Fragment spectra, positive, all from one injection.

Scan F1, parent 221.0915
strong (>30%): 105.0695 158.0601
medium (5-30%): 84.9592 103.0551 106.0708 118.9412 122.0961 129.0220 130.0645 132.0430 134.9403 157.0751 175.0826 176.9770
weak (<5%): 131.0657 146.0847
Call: Formula candidates: C11H13N2O3+, score 0.92. Top candidate: [M+H]+ of C11H12N2O3. Assuming C11H13N2O3+: fragment formulas: 158.0601 C10H8NO+, 157.0751 C10H9N2+, 130.0645 C9H8N+, 122.0961 C8H12N+, 105.0695 C8H9+. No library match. Retention 98 s.

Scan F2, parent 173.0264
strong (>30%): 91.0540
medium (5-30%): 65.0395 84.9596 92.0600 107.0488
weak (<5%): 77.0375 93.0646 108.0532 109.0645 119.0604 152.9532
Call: Ion formula probably C7H9O3S+. This spectrum alone may not be enough to confirm it. (p = 0.84). Retention 125 s.
Structure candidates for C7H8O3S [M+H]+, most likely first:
- p-Toluenesulfonic acid, Cc1ccc(S(=O)(=O)O)cc1, p=0.43
- 2-Methylbenzenesulfonic acid, Cc1ccccc1S(=O)(=O)O, p=0.13
- cyclohepta-1,3,6-triene-1-sulfonic acid, O=S(=O)(O)C1=CC=CCC=C1, p=0.03
- not listed, p=0.41
Assigned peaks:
- 109.0645 C7H9O+ (O2S lost)
- 107.0488 C7H7O+ (H2O2S lost)
- 91.0540 C7H7+ (H2O3S lost)
- 77.0375 C6H5+ (CH4O3S lost)

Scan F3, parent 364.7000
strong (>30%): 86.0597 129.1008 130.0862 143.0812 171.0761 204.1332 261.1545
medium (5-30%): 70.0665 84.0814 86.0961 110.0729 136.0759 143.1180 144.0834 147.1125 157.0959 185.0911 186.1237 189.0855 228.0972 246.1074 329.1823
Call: Fragments with one fitting formula: 147.1125 C6H15N2O2+, 143.1180 C7H15N2O+, 143.0812 C6H11N2O2+, 136.0759 C8H10NO+, 130.0862 C6H12NO2+, 86.0961 C5H12N+, 86.0597 C4H8NO+, 84.0814 C5H10N+. Possible markers: 84.0814 (lysine or pipecolate immonium). Formula: undetermined. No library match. Retention 179 s.

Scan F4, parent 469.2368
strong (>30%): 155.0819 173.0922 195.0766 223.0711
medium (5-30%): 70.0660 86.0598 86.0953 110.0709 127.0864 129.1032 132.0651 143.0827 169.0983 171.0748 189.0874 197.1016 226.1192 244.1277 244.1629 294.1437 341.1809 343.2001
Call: Fragments with one fitting formula: 132.0651 C5H10NO3+, 127.0864 C6H11N2O+, 110.0709 C5H8N3+, 86.0598 C4H8NO+. Possible markers: 110.0709 (histidine immonium). Formula: undetermined. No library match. Retention 180 s.

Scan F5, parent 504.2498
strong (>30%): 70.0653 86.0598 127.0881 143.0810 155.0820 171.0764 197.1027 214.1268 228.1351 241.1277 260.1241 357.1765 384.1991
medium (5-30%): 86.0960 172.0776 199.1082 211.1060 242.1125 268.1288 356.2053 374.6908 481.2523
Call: Ion formula probably C21H38N5O7S+. This spectrum alone may not be enough to confirm it. (p = 0.57). Retention 183 s.
Assigned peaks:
- 357.1765 C15H25N4O6+
- 356.2053 C18H30NO6+
- 268.1288 C12H18N3O4+
- 260.1241 C10H18N3O5+
- 242.1125 C10H16N3O4+
- 211.1060 C8H13N5O2+•
- 197.1027 C8H13N4O2+
- 171.0764 C7H11N2O3+
- 155.0820 C7H11N2O2+
- 143.0810 C6H11N2O2+
- 86.0960 C5H12N+
- 86.0598 C4H8NO+
- 70.0653 C4H8N+

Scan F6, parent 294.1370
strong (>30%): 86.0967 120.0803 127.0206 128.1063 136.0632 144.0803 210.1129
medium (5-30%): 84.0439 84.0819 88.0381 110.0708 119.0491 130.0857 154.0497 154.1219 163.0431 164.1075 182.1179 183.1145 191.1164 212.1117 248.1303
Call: Neutral losses: CH2O2 to 248.1303. Fragments with one fitting formula: 164.1075 C10H14NO+, 144.0803 C10H10N+, 120.0803 C8H10N+, 110.0708 C5H8N3+, 86.0967 C5H12N+, 84.0439 C4H6NO+. Possible markers: 120.0803 (phenylalanine immonium), 110.0708 (histidine immonium), 86.0967 (leucine or isoleucine immonium). Formula: undetermined. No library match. Retention 190 s.

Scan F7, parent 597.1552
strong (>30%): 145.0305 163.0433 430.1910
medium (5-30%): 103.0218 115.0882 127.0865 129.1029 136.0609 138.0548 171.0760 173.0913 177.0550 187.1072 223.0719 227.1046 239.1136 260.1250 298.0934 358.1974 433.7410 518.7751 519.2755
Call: Ion formula probably C22H29N8O8S2+. A better scan would help confirm this. (p = 0.86). Retention 191 s.
Structure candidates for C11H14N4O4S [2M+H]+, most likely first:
- 5'-Methylthioinosine, CSCC1OC(n2cnc3c(=O)[nH]cnc32)C(O)C1O, p=0.30
- not listed, p=0.70
Assigned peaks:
- 187.1072 C8H15N2O3+
- 173.0913 C7H13N2O3+
- 171.0760 C7H11N2O3+
- 138.0548 C7H8NO2+
- 129.1029 C6H13N2O+
- 127.0865 C6H11N2O+
- 103.0218 C4H7OS+

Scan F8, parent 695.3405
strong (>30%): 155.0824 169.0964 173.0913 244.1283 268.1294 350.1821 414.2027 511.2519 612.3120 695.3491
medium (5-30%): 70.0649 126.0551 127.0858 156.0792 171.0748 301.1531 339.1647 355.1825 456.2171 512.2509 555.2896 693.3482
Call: Fragments with one fitting formula: 173.0913 C7H13N2O3+, 126.0551 C6H8NO2+, 70.0649 C4H8N+. Possible markers: 70.0649 (proline immonium). Formula: undetermined. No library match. Retention 191 s.

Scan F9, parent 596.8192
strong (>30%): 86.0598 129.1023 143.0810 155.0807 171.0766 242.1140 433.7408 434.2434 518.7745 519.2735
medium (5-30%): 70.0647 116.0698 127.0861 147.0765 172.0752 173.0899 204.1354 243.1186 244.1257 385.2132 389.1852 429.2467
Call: Fragments with one fitting formula: 143.0810 C6H11N2O2+, 129.1023 C6H13N2O+, 116.0698 C5H10NO2+, 86.0598 C4H8NO+, 70.0647 C4H8N+. Possible markers: 70.0647 (proline immonium). Formula: undetermined. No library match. Retention 193 s.

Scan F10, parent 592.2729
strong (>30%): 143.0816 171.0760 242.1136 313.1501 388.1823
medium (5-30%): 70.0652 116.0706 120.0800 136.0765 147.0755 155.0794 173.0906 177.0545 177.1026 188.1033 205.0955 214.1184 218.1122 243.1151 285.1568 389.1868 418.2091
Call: C26H38N7O9+; most likely C26H37N7O9 as [M+H]+. No structure assigned. (p = 0.79). Retention 194 s.
Structure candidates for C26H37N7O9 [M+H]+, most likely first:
- CC(NC(=O)CNC(=O)C1CC(O)CN1C(=O)C(Cc1ccccc1)NC(=O)CN)C(=O)NC(C)C(=O)NCC(=O)O (in silico), p=0.15
- not listed, p=0.85
Assigned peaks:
- 388.1823 C15H26N5O7+
- 218.1122 C8H16N3O4+
- 214.1184 C9H16N3O3+
- 188.1033 C7H14N3O3+
- 177.1026 C10H13N2O+
- 177.0545 C10H9O3+
- 171.0760 C7H11N2O3+
- 147.0755 C5H11N2O3+
- 143.0816 C6H11N2O2+
- 120.0800 C8H10N+
- 116.0706 C5H10NO2+
- 70.0652 C4H8N+

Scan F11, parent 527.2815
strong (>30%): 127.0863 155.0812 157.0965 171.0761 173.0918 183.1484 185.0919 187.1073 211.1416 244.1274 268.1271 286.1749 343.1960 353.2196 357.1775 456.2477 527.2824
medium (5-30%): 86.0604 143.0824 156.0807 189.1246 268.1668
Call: Fragments with one fitting formula: 173.0918 C7H13N2O3+, 171.0761 C7H11N2O3+, 156.0807 C11H10N+, 155.0812 C7H11N2O2+, 127.0863 C6H11N2O+, 86.0604 C4H8NO+. Formula: undetermined. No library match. Retention 196 s.

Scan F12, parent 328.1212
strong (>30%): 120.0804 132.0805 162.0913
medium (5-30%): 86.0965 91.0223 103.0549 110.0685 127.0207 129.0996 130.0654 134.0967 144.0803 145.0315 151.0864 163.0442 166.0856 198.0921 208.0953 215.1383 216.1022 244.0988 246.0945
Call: Ion formula probably C15H22NO5S+. (p = 0.54). Retention 202 s.
Assigned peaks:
- 246.0945 C14H16NOS+ (CH6O4 lost)
- 244.0988 C11H18NO3S+ (C4H4O2 lost)
- 216.1022 C13H14NO2+
- 208.0953 C11H14NO3+
- 166.0856 C9H12NO2+
- 163.0442 C9H9NS+•
- 162.0913 C10H12NO+
- 145.0315 C6H9O2S+
- 144.0803 C10H10N+
- 134.0967 C9H12N+
- 132.0805 C9H10N+
- 130.0654 C9H8N+
- 127.0207 C6H7OS+
- 120.0804 C8H10N+
- 103.0549 C8H7+
- 86.0965 C5H12N+

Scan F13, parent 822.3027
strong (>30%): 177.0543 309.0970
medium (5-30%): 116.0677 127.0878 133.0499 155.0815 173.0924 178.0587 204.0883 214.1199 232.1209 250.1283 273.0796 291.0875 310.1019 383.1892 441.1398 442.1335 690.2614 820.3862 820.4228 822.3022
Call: Fragments with one fitting formula: 155.0815 C7H11N2O2+. Formula: undetermined. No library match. Retention 207 s.

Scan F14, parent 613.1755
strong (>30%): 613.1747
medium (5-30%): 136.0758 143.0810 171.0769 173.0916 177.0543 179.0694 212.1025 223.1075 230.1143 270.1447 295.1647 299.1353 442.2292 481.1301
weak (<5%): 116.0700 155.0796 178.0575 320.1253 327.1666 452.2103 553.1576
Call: Neutral losses: C5H8O4 to 481.1301. Fragments with one fitting formula: 173.0916 C7H13N2O3+, 143.0810 C6H11N2O2+, 136.0758 C8H10NO+, 116.0700 C5H10NO2+. Possible markers: 136.0758 (tyrosine immonium). Formula: undetermined. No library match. Retention 212 s.

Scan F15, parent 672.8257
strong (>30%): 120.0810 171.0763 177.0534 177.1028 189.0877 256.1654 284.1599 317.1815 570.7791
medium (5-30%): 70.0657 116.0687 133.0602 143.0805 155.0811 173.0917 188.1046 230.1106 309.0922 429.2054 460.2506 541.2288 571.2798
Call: Fragments with one fitting formula: 173.0917 C7H13N2O3+, 143.0805 C6H11N2O2+, 120.0810 C8H10N+, 70.0657 C4H8N+. Possible markers: 120.0810 (phenylalanine immonium), 70.0657 (proline immonium). Formula: undetermined. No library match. Retention 215 s.

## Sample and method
Species: Acinonyx jubatus
MS platform: maXis
Preparation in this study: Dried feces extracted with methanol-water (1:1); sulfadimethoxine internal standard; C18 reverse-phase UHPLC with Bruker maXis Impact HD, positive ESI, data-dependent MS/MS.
Time: Pre-transition
Method: C18 positive ESI maXis
Health: unhealthy
Material: feces
Treatment: diet change to new meat diet
Dataset: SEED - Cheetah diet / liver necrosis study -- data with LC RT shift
